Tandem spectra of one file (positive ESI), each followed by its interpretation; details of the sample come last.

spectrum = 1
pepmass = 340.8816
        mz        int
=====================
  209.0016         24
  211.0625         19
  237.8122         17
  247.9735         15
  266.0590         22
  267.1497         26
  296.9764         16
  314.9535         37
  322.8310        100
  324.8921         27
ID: Reads as inorganic or metal-containing ion. (p = 0.65). Retention 0.5 min.

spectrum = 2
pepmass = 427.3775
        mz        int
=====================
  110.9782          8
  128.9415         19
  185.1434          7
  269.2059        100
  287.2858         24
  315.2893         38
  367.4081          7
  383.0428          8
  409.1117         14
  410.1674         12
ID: Ion formula probably C26H51O4+. Some main peaks are unassigned, so the spectrum may be mixed. Retention 0.8 min.

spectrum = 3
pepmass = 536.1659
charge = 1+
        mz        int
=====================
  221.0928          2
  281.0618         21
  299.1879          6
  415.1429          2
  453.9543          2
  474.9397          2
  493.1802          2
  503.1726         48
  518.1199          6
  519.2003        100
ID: Reads as siloxane background ion. A better scan would help confirm this. (p = 0.93). Retention 2.2 min.

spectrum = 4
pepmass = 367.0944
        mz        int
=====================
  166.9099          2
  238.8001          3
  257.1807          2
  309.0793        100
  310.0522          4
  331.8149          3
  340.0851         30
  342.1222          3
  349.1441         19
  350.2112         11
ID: Tentative formulas, best first: C19H16ClN4O2+ (40% of fragment height). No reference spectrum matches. Retention 2.4 min.

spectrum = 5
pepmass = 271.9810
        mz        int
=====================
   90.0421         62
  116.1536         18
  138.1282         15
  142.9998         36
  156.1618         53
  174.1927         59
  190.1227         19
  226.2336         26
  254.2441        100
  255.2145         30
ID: No confident formula. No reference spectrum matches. Retention 2.7 min.

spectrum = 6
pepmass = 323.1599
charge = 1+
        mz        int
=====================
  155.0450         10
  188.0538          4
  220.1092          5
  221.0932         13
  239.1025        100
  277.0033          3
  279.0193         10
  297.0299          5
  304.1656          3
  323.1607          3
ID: By mass alone: 155.0450 C6H7N2O3+. Tentative formulas, best first: C16H23N2O5+ (44% of fragment height). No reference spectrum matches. Retention 2.8 min.

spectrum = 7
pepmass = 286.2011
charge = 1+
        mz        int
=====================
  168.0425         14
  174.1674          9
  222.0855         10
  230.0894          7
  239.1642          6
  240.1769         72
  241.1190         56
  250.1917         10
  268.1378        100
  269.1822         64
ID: Ion formula probably C15H28NO4+. Some main peaks are unassigned, so the spectrum may be mixed. Retention 2.9 min.

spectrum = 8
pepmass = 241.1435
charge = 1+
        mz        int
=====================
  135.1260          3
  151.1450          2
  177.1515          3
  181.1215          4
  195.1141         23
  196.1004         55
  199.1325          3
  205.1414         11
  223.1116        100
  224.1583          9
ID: The ion is C13H21O4+. A better scan would help confirm this. Some main peaks are unassigned, so the spectrum may be mixed. Retention 3.1 min.

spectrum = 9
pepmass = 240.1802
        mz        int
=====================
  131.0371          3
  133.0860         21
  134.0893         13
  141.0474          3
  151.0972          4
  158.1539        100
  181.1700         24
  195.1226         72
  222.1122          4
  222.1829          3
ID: Precursor loses C2H7N to 195.1226. No confident formula. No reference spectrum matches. Retention 3.1 min.

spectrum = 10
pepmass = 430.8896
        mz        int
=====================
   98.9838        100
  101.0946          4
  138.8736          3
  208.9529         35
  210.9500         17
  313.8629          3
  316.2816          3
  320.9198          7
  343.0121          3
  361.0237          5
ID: Reads as inorganic or metal-containing ion. (p = 0.80). Retention 3.6 min.

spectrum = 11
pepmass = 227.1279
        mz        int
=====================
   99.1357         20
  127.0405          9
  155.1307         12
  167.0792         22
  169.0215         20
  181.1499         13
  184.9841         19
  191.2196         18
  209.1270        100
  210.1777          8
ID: The ion is C12H19O4+. A better scan would help confirm this. Some main peaks are unassigned, so the spectrum may be mixed. Retention 4.9 min.

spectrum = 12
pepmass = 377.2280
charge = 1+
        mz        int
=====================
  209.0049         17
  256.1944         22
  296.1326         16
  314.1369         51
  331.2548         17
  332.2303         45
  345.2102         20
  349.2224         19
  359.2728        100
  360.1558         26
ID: No confident formula. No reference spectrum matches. Retention 5.0 min.

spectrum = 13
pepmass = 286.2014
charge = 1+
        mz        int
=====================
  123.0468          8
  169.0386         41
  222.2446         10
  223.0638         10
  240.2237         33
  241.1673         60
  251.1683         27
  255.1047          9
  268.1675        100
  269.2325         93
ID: Ion formula probably C15H28NO4+. Retention 5.1 min.

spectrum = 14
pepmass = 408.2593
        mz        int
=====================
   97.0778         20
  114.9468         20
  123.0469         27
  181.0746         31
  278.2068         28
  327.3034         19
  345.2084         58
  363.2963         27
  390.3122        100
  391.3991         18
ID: Ion formula probably C19H38NO8+. A better scan would help confirm this. Some main peaks are unassigned, so the spectrum may be mixed. Retention 5.2 min.

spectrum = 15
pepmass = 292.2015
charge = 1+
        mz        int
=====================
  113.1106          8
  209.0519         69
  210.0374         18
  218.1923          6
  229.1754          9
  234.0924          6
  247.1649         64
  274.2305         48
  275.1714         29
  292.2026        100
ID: Ion formula probably C16H26N3O2+. A better scan would help confirm this. Some main peaks are unassigned, so the spectrum may be mixed. Retention 5.3 min.

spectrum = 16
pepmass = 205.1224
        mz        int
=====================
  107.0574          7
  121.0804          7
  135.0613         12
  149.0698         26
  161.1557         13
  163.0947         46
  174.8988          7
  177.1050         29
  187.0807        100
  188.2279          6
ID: The ion is C13H17O2+. A better scan would help confirm this. Some main peaks are unassigned, so the spectrum may be mixed. Retention 6.4 min.

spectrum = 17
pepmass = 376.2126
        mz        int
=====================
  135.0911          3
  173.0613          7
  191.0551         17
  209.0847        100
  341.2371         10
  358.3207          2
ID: The ion is C21H30NO5+. A better scan would help confirm this. Some main peaks are unassigned, so the spectrum may be mixed. Retention 6.5 min.

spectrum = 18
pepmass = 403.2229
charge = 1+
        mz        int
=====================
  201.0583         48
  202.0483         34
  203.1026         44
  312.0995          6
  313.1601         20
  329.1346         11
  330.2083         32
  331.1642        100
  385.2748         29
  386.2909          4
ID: Ion formula probably C22H31N2O5+. Retention 7.4 min.

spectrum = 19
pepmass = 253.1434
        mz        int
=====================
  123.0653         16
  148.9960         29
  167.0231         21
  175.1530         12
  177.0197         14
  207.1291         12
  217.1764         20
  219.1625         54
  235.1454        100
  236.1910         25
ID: The ion is C14H21O4+. A better scan would help confirm this. Some main peaks are unassigned, so the spectrum may be mixed. Retention 7.5 min.

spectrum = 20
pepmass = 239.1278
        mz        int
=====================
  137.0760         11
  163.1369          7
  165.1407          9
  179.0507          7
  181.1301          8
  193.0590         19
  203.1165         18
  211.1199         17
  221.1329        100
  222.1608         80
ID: Ion formula probably C13H19O4+. A better scan would help confirm this. Some main peaks are unassigned, so the spectrum may be mixed. Retention 7.5 min.

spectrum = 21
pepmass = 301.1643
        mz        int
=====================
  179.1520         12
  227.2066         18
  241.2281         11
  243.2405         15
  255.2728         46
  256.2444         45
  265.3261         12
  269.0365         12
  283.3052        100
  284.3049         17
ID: Ion formula probably C15H25O6+. This ion alone may not settle the call. Some main peaks are unassigned, so the spectrum may be mixed. Retention 7.7 min.

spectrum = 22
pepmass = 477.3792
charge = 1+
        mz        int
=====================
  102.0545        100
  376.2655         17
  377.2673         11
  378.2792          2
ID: Ion formula probably C27H49N4O3+. (p = 0.54). Retention 8.0 min.
Annotated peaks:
102.0545 C4H8NO2+
377.2673 C21H35N3O3+•

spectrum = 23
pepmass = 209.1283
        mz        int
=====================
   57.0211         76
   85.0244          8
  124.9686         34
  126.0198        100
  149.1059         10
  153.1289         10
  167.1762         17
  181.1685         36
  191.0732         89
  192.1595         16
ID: Ion formula probably C11H17N2O2+. Some main peaks are unassigned, so the spectrum may be mixed. Retention 8.3 min.

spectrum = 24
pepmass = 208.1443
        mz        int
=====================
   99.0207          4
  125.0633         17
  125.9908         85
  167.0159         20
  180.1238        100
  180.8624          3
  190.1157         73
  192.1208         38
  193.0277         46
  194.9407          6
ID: Ion formula probably C11H18N3O+. A better scan would help confirm this. Some main peaks are unassigned, so the spectrum may be mixed. Retention 8.3 min.

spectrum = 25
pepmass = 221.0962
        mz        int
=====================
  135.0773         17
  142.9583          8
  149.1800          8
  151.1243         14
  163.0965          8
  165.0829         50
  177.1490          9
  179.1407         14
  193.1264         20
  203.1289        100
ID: Ion formula probably C16H13O+. A better scan would help confirm this. Some main peaks are unassigned, so the spectrum may be mixed. Retention 10.0 min.

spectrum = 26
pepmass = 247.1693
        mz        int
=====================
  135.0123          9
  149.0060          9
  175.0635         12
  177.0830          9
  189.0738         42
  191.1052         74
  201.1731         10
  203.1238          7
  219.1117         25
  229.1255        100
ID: The ion is C16H23O2+. A better scan would help confirm this. Some main peaks are unassigned, so the spectrum may be mixed. Retention 10.2 min.

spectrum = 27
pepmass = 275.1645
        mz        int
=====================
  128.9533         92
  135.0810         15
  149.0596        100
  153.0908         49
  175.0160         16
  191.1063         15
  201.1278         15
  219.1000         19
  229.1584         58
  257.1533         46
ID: Precursor loses H2O to 257.1533, CH2O2 to 229.1584. No confident formula. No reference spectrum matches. Retention 10.4 min.

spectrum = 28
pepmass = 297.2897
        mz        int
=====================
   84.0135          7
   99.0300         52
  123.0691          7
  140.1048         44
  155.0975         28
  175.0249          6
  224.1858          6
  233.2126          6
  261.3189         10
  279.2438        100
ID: The ion is C18H37N2O+. A better scan would help confirm this. Some main peaks are unassigned, so the spectrum may be mixed. Retention 10.7 min.

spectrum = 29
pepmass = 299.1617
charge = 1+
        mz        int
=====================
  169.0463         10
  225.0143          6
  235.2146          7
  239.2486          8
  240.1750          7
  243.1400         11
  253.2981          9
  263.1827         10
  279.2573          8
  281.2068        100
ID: Ion formula probably C17H24NaO3+. A better scan would help confirm this. Some main peaks are unassigned, so the spectrum may be mixed. Retention 11.2 min.

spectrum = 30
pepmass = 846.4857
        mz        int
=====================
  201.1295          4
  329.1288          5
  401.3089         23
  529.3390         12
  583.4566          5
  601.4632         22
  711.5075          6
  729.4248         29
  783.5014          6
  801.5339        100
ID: Ion formula probably C42H72NO16+. A better scan would help confirm this. Some main peaks are unassigned, so the spectrum may be mixed. Retention 11.4 min.

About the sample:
Source: Homo sapiens
Instrument: LTQ Orbitrap Velos
Sample metadata: method: lipidomics LC-MS/MS, positive mode, HSS T3, LTQ Orbitrap Velos; treatment: icMERS-CoV infection; time: 24 h; material: primary lung fibroblasts
Title: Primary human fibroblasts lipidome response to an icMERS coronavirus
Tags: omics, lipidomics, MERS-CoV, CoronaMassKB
